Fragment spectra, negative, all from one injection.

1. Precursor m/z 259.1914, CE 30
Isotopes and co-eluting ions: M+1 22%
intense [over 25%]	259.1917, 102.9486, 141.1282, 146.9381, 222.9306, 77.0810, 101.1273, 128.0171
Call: The ion is C14H27O4-. This scan alone may not settle the call. Some main peaks are unassigned, so the spectrum may be mixed. Eluted at 1.3 min.

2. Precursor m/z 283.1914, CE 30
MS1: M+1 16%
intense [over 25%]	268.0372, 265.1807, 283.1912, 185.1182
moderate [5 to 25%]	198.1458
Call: The ion is C16H27O4-. Eluted at 1.3 min.

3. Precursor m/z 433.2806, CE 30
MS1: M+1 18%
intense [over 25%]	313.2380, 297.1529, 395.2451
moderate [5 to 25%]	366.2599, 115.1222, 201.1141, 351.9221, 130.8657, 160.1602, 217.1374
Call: Best ion formula, uncertain: C22H41O8-. Eluted at 1.3 min.

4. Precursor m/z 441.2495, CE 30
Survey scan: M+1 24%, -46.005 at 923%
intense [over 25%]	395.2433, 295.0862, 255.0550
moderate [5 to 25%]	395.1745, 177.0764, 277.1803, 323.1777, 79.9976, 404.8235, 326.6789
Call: Best ion formula, uncertain: C23H37O8-. Some main peaks are unassigned, so the spectrum may be mixed. Eluted at 1.3 min.

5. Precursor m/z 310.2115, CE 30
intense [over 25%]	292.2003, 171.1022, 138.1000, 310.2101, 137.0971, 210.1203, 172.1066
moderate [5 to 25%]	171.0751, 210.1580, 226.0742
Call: Best ion formula, uncertain: C18H29O4-. The selected precursor is its M+1 isotope peak. Eluted at 1.3 min.

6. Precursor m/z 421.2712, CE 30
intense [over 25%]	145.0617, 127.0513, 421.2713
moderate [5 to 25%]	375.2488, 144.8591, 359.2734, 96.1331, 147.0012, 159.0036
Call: No formula scored well. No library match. The spectrum may be mixed. Eluted at 1.3 min.

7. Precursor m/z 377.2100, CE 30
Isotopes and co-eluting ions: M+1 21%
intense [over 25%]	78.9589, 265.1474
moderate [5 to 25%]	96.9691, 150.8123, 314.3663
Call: Best ion formula, uncertain: C18H34O6P-. Eluted at 1.3 min.
Possible structures for C18H35O6P [M-H]- (probability): 12-phosphonooxy-(9E)-octadecenoate, CCCCCCC(CC=CCCCCCCCC(=O)O)OP(=O)(O)O: 0.37 | none of these: 0.63
Annotated peaks: 78.9589 O3P- | 96.9691 H2O4P-

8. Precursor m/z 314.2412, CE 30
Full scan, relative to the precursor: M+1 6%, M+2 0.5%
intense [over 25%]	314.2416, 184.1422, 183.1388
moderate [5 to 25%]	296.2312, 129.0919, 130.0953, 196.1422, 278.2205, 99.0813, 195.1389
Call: Best ion formula, uncertain: C18H33O4-. The selected precursor is its M+1 isotope peak. Eluted at 1.3 min.

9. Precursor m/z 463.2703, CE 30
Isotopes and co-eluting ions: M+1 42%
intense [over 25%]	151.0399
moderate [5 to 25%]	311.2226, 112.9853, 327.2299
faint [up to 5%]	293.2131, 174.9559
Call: C26H39O7-; most likely C26H40O7 as [M-H]-. No structure assigned. Eluted at 1.3 min.
Annotated peaks: 151.0399 C8H7O3- | 311.2226 C18H31O4-

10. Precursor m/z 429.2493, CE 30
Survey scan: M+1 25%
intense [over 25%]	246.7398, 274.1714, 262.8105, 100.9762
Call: Best ion formula, uncertain: C22H37O8-. This scan alone may not settle the call. Some main peaks are unassigned, so the spectrum may be mixed. Eluted at 1.3 min.

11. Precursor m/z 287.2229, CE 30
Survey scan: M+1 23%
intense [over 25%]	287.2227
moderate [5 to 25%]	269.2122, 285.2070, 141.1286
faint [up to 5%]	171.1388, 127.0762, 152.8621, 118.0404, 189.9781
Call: Tentatively 7,8-dihydroxyhexadecanoic acid, CCCCCCCCC(O)C(O)CCCCCC(=O)O or a related isomer (C16H32O4, [M-H]-). Eluted at 1.3 min.
Possible structures for C16H32O4 [M-H]- (probability): 7,8-dihydroxyhexadecanoic acid, CCCCCCCCC(O)C(O)CCCCCC(=O)O: 0.35 | 9,10-Dihydroxyhexadecanoic acid, CCCCCCC(O)C(O)CCCCCCCC(=O)O: 0.04 | none of these: 0.61
Annotated peaks: 127.0762 C7H11O2- | 141.1286 C9H17O- | 171.1388 C10H19O2- | 269.2122 C16H29O3- loss of H2O | 287.2227 precursor

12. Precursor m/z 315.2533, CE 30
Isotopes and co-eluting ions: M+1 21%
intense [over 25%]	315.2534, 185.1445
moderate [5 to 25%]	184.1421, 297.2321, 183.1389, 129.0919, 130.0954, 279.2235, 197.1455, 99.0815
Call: The ion is C18H35O4-. Eluted at 1.3 min.

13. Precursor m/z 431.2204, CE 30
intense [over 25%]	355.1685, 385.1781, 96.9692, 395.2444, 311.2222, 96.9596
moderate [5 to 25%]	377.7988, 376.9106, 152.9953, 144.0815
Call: C22H36ClO6-; most likely C22H36O6 as [M+Cl]-. No structure assigned. This scan alone may not settle the call. The spectrum may be mixed. Eluted at 1.3 min.
Possible structures for C22H36O6 [M+Cl]- (probability): CC(C)(C)c1cc(CCC(=O)OCC(CO)(CO)CO)cc(C(C)(C)C)c1O: 0.32 | CC(C)(C)c1cc(CCC(=O)C(O)C(CO)(CO)CO)cc(C(C)(C)C)c1O: 0.03 | none of these: 0.65
Annotated peaks: 96.9692 CH2ClO3- | 152.9953 C4H6ClO4- | 311.2222 C18H31O4- | 355.1685 C19H28ClO4- loss of C3H8O2 | 385.1781 C20H30ClO5- loss of C2H6O | 395.2444 C22H35O6- loss of HCl

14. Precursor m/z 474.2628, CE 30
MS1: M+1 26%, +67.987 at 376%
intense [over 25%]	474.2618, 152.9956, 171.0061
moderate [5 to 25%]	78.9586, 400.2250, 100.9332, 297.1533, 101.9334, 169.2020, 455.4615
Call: Best ion formula, uncertain: C23H41NO7P-. Eluted at 1.3 min.
Annotated peaks: 78.9586 O3P- | 152.9956 C3H6O5P- | 171.0061 C3H8O6P- | 400.2250 C20H35NO5P- loss of C3H6O2 | 474.2618 precursor

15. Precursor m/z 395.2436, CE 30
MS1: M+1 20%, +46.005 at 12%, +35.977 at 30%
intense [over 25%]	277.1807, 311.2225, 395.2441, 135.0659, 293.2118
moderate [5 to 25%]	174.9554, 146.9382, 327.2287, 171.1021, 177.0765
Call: Tentatively CC(C)(C)c1cc(CCC(=O)OCC(CO)(CO)CO)cc(C(C)(C)C)c1O (C22H36O6, [M-H]-). Eluted at 1.3 min.
Possible structures for C22H36O6 [M-H]- (probability): CC(C)(C)c1cc(CCC(=O)OCC(CO)(CO)CO)cc(C(C)(C)C)c1O: 0.63 | none of these: 0.37
Annotated peaks: 135.0659 C5H11O4- | 171.1021 C9H15O3- | 177.0765 C7H13O5- | 277.1807 C17H25O3- | 293.2118 C18H29O3- | 311.2225 C18H31O4- loss of C4H4O2 | 395.2441 precursor

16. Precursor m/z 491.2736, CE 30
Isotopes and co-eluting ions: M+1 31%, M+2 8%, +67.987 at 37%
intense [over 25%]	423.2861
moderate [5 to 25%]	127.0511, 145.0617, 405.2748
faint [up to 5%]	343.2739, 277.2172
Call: C24H40N2NaO7-; most likely C23H40N2O5 as [M-H+HCOONa]-. No structure assigned. This ion alone may not settle the call. Eluted at 1.3 min.
Annotated peaks: 127.0511 C5H7N2O2- | 145.0617 C5H9N2O3- | 423.2861 C23H39N2O5- loss of CHNaO2

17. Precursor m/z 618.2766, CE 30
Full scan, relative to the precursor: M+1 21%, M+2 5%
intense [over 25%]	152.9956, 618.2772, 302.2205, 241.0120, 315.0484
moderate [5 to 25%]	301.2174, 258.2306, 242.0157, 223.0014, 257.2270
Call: The ion is C29H46O12P-. The selected precursor is its M+1 isotope peak. Eluted at 1.3 min.

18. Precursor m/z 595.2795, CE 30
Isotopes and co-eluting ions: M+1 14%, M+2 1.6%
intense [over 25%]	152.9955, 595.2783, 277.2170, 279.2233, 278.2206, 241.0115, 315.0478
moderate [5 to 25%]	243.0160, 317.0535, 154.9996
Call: Best ion formula, uncertain: C27H46O12P-. The selected precursor is its M+2 isotope peak. Eluted at 1.4 min.

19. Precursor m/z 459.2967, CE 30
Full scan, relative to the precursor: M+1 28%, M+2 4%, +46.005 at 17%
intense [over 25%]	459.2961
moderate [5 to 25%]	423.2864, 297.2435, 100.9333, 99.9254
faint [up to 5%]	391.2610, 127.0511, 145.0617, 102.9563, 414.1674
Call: C24H43O8-; most likely C24H44O8 as [M-H]-. No structure assigned. Eluted at 1.4 min.

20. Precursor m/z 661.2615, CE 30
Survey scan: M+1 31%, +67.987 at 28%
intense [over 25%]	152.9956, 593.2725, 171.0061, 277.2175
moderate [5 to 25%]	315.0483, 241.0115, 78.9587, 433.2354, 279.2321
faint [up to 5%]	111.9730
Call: Likely the lipid LPI 18:3 (C27H47O12P, [M-H+HCOONa]-). This ion alone may not settle the call. Eluted at 1.4 min.
Annotated peaks: 78.9587 O3P- | 277.2175 C18H29O2- | 279.2321 C18H31O2-

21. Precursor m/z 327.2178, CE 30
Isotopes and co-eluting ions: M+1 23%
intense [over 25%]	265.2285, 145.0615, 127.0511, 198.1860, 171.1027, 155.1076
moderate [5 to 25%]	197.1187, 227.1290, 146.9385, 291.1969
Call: The ion is C18H31O5-. May be an in-source fragment. Some main peaks are unassigned, so the spectrum may be mixed. Eluted at 1.4 min.

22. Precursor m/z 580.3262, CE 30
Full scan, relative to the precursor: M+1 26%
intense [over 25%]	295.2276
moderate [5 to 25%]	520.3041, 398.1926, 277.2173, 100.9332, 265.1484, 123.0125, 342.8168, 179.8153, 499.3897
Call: Tentatively the lipid LPC 18:2;O (C26H50NO8P, [M+HCOO]-). This scan alone may not settle the call. Eluted at 1.4 min.
Annotated peaks: 277.2173 C18H29O2- | 295.2276 C18H31O3- | 520.3041 C25H47NO8P- loss of C2H4O2

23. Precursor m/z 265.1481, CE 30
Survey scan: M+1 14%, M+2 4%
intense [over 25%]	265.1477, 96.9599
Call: C12H25O4S-; most likely C12H26O4S as [M-H]-. No structure assigned. Eluted at 1.4 min.
Possible structures for C12H26O4S [M-H]- (probability): Dodecyl sulfate, CCCCCCCCCCCCOS(=O)(=O)O: 0.30 | dodecan-5-yl hydrogen sulfate, CCCCCCCC(CCCC)OS(=O)(=O)O: 0.04 | 2-butyloctyl hydrogen sulfate, CCCCCCC(CCCC)COS(=O)(=O)O: 0.04 | dodecan-4-yl hydrogen sulfate, CCCCCCCCC(CCC)OS(=O)(=O)O: 0.03 | none of these: 0.59
Annotated peaks: 96.9599 HO4S- | 265.1477 precursor

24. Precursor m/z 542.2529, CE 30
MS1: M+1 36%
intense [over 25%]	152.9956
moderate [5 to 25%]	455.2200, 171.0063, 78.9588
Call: Tentatively the lipid LPS 20:5 (C26H42NO9P, [M-H]-). Eluted at 1.4 min.
Annotated peaks: 78.9588 O3P- | 152.9956 C3H6O5P- | 171.0063 C3H8O6P- | 455.2200 C23H36O7P- loss of C3H5NO2

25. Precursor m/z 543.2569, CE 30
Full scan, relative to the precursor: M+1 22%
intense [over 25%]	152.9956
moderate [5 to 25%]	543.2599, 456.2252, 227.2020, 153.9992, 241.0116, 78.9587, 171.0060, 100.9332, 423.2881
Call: Likely the lipid LPS 20:5 (C26H42NO9P, [M-H]-). The selected precursor is its M+1 isotope peak. Eluted at 1.4 min.

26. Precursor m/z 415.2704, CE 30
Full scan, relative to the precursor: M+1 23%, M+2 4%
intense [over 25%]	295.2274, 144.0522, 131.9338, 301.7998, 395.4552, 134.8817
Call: Best ion formula, uncertain: C22H39O7-. Some main peaks are unassigned, so the spectrum may be mixed. Eluted at 1.4 min.

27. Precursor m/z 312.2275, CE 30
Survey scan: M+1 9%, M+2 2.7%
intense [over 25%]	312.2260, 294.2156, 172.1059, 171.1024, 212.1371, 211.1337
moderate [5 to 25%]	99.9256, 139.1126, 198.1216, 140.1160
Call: The ion is C18H31O4-. The selected precursor is its M+1 isotope peak. Eluted at 1.4 min.

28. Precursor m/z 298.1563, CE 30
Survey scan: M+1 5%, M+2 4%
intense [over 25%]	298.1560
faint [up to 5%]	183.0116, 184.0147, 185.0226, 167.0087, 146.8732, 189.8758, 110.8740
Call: The ion is C16H25O3S-. The selected precursor is its M+1 isotope peak. Eluted at 1.4 min.

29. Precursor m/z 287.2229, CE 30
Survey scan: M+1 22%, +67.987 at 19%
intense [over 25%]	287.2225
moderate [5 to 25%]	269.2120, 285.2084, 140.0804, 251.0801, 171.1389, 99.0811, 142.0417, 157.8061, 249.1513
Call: C16H31O4-; most likely C16H32O4 as [M-H]-. No structure assigned. Eluted at 1.4 min.

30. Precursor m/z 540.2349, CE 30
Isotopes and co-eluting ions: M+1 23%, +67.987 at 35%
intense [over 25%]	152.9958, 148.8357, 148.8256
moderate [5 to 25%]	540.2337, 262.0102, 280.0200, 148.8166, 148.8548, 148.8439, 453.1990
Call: The ion is C24H40NNaO9P-. This ion alone may not settle the call. Eluted at 1.4 min.

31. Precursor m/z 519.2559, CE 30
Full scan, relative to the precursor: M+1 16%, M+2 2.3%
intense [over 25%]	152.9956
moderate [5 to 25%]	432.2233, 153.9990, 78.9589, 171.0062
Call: Likely the lipid LPS 18:3 (C24H42NO9P, [M-H]-). The selected precursor is its M+1 isotope peak. Eluted at 1.4 min.

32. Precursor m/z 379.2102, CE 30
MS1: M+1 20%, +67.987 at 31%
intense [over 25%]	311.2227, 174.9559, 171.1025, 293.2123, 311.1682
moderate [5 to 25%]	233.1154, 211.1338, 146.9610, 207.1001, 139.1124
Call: Tentatively the lipid FA 18:2;O2 (C18H32O4, [M-H+HCOONa]-). This ion alone may not settle the call. Eluted at 1.5 min.
Annotated peaks: 139.1124 C9H15O- | 171.1025 C9H15O3- | 207.1001 C10H16NaO3- | 211.1338 C12H19O3- | 233.1154 C12H18NaO3- | 293.2123 C18H29O3- loss of CH3NaO3 | 311.2227 C18H31O4- loss of CHNaO2

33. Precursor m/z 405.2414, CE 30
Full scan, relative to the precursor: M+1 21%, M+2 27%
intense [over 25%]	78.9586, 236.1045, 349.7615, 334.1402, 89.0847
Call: Best ion formula, uncertain: C20H38O6P-. Some main peaks are unassigned, so the spectrum may be mixed. Eluted at 1.5 min.

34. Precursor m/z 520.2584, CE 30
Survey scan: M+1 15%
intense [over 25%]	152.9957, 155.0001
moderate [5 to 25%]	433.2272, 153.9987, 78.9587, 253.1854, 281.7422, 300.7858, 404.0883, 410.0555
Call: Tentatively the lipid LPS 18:3 (C24H42NO9P, [M-H]-). The selected precursor is its M+2 isotope peak. Eluted at 1.5 min.

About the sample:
Species: Helicoverpa armigera
MS platform: Thermo Fusion Tribrid Orbitrap
Study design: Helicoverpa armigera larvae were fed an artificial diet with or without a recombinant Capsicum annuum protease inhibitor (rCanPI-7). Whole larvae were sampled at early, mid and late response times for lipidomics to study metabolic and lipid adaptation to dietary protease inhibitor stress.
Treatment: artificial diet (control)
Medium: artificial diet
Time: early response (0.5-6 h)
Method: negative mode
Material: whole larvae
Data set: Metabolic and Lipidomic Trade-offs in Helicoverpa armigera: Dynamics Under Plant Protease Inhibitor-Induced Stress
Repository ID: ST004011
